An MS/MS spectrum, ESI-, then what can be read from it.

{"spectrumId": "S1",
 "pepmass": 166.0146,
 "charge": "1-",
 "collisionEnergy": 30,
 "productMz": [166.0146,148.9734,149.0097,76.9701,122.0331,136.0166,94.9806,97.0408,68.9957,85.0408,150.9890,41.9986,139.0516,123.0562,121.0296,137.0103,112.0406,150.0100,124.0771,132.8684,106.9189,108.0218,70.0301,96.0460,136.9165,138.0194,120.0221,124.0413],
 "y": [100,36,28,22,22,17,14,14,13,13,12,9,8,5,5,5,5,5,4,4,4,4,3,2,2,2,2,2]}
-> No annotation. The spectrum may be mixed. Observed at 9.1 min.

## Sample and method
Acquired on: Thermo Orbitrap Exploris 120
Run type: pooled QC
Sample: chromatography: HILIC; ACQUITY UPLC BEH Amide (150 x 2.1 mm, 1.7 μm); material: Tumor cells
Title: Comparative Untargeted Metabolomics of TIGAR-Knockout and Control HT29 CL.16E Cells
